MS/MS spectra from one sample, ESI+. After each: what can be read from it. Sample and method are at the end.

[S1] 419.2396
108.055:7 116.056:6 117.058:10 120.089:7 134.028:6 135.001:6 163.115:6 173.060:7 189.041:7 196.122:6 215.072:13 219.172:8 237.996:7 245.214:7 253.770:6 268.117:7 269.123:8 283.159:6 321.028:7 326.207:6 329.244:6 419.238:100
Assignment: Best ion formula, uncertain: C22H36NaO6+. This ion alone may not settle the call. Observed at 5.8 min.

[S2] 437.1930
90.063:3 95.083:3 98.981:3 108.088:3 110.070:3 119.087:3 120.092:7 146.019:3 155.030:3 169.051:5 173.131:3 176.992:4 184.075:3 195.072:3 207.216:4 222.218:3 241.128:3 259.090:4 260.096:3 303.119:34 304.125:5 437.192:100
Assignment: Best ion formula, uncertain: C24H30NaO6+. (p = 0.85). Observed at 6.1 min.
Ranked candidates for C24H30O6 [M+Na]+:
- Eplerenone, COC(=O)C1CC2=CC(=O)CCC2(C)C23OC2CC2(C)C(CCC24CCC(=O)O4)C13 24%
- Dimethyldibenzylidene sorbitol, Cc1ccc(C2OC3COC(c4ccc(C)c(C)c4)OC3C(C(O)CO)O2)cc1C 11%
- CCc1ccc(C2OC3COC(c4ccc(CC)cc4)OC3C(C(O)CO)O2)cc1 7%
- Cc1ccc(C2OC3COC(c4ccc(C)cc4C)OC3C(C(O)CO)O2)c(C)c1 5%
- Cc1ccc(C)c(C2OC3COC(c4cc(C)ccc4C)OC3C(C(O)CO)O2)c1 3%
- something else 50%

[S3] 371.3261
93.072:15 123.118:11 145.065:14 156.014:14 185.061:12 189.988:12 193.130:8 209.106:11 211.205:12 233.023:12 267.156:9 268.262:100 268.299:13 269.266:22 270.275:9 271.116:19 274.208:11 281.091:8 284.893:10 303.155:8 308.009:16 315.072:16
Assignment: Composition C21H43N2O3+; not identified further. Observed at 6.1 min.

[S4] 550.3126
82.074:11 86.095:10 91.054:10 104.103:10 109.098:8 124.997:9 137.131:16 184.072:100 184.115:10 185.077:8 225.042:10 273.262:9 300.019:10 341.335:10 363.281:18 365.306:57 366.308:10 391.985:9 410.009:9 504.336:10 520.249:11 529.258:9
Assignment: Best ion formula, uncertain: C26H49NO9P+. (p = 0.80). Observed at 6.9 min.

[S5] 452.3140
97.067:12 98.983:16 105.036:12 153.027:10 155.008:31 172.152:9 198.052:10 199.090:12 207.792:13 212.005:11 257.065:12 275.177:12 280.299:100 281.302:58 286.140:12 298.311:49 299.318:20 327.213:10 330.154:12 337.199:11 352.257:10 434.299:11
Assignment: A weak lead: LPE O-17:1, C22H46NO6P, [M+H]+. (p = 0.57). Observed at 7.1 min.

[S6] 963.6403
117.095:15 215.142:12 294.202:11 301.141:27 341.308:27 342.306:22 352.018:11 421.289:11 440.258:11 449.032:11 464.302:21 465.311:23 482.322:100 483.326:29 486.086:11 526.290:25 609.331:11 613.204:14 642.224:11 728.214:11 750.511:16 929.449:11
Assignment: Best ion formula, uncertain: C46H97N2O14P2+. A better scan would help confirm this. (p = 0.68). Observed at 7.4 min.

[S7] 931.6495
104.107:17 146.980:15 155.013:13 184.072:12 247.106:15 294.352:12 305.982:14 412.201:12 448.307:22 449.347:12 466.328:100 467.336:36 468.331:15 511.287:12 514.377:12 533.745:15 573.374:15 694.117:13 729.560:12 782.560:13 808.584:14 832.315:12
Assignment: Best ion formula, uncertain: C53H92N2O9P+. (p = 0.57). Observed at 7.6 min.

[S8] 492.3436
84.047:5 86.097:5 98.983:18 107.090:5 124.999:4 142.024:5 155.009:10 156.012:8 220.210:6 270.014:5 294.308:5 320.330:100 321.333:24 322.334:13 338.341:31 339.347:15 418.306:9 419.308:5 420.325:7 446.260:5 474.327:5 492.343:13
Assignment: Likely the lipid LPE O-20:2 (C25H50NO6P, [M+H]+). (p = 0.83). Observed at 7.7 min.

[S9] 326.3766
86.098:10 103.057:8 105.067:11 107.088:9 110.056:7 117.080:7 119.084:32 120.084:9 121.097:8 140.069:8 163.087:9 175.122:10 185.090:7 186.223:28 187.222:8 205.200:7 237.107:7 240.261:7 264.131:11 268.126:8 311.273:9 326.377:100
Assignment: Best ion formula, uncertain: C22H48N+. Observed at 7.7 min.

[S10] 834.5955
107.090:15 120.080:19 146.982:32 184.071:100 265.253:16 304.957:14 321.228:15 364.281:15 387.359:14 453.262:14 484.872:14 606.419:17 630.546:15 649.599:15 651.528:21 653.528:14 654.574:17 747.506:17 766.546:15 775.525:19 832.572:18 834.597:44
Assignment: Precursor loses C3H9N to 775.525. Best ion formula, uncertain: C48H85NO8P+. A better scan would help confirm this. Observed at 7.9 min.

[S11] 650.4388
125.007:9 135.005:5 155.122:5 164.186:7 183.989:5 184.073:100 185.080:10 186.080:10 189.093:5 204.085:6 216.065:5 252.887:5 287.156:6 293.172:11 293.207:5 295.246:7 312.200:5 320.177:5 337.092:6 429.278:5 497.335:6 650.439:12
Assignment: Likely the lipid PC 25:1;O (C33H64NO9P, [M+H]+). (p = 0.74). Observed at 7.9 min.

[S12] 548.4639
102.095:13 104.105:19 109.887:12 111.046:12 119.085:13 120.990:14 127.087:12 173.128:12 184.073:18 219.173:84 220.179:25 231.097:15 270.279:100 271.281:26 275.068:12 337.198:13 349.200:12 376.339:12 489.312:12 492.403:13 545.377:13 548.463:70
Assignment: Precursor loses C4H8 to 492.403. Low-mass fragments fit 119.085 C9H11+. Observed at 8.0 min.

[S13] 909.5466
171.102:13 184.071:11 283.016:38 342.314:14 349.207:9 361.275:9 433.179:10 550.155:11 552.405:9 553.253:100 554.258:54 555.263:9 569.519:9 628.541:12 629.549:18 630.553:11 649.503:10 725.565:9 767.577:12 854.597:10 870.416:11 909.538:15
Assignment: A weak lead: PI 38:4, C47H83O13P, [M+Na]+. (p = 0.64). Observed at 8.6 min.

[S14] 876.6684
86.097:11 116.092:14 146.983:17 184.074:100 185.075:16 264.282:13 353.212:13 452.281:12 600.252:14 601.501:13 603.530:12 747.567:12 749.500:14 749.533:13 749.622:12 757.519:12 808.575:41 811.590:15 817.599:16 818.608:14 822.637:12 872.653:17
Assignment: Precursor loses 3 H2O to 822.637, C3H9N to 817.599. A weak lead: PS 42:0, C48H94NO10P, [M+H]+. (p = 0.57). Observed at 9.0 min.

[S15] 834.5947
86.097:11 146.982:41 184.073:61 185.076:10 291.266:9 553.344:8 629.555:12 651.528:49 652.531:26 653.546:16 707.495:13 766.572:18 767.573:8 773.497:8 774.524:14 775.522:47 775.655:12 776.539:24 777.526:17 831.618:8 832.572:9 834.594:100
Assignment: Precursor loses C3H9N to 775.522. A weak lead: PC 40:6, C48H84NO8P, [M+H]+. A better scan would help confirm this. (p = 0.54). Observed at 9.0 min.

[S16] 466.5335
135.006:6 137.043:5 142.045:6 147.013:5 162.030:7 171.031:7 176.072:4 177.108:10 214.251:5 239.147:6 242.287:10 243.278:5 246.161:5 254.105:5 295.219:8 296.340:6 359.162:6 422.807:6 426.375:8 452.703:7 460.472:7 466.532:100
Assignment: Best ion formula, uncertain: C32H68N+. Observed at 9.3 min.

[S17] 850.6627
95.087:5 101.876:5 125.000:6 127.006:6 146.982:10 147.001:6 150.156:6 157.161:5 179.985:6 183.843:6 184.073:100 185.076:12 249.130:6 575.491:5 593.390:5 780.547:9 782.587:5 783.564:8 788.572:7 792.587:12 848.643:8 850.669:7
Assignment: Likely the lipid PC O-42:5 (C50H92NO7P, [M+H]+). (p = 0.74). Observed at 9.3 min.

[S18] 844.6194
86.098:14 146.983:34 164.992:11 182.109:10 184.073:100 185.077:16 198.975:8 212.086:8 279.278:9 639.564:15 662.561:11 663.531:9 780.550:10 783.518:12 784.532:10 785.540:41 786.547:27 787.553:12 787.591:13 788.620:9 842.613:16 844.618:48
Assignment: Best ion formula, uncertain: C50H87NO7P+. (p = 0.57). Observed at 9.6 min.

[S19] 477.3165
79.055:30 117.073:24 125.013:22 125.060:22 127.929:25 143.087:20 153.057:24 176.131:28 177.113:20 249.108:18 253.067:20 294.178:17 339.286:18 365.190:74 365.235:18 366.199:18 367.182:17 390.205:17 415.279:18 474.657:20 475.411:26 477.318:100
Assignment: Low-mass fragments fit 125.060 C7H9O2+, 79.055 C6H7+. Observed at 9.6 min.

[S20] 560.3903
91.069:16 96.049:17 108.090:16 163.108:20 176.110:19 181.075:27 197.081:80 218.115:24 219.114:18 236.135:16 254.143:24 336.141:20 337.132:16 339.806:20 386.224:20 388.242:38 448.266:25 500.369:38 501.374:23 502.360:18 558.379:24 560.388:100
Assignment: Precursor loses C2H4O2 to 500.369. Best ion formula, uncertain: C31H55NNaO6+. A better scan would help confirm this. Observed at 9.6 min.

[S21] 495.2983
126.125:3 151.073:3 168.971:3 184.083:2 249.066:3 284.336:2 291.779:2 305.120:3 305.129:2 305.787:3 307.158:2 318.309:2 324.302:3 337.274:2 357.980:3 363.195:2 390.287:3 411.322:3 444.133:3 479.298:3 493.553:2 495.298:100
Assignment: Composition C29H45NaO3P+; not identified further. This ion alone may not settle the call. Observed at 9.7 min.

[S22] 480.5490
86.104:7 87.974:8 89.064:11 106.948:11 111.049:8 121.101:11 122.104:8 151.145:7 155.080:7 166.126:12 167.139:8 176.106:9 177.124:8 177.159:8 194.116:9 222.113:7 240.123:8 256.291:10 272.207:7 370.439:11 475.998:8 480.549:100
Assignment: Best ion formula, uncertain: C33H70N+. A better scan would help confirm this. Observed at 9.8 min.

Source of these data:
Organism: Homo sapiens
Instrument: maXis
Preparation in this study: Sputum thawed, extracted with ethyl acetate/methanol or ethanol, diluted in methanol with ampicillin standard; UPLC Kinetex C18 column, 0.1% formic acid water/acetonitrile gradient, Bruker maXis impact qTOF.
Sample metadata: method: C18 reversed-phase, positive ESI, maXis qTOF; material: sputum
Dataset: Cross Sectional CF Sputum Samples
Keywords: cystic fibrosis, sputum
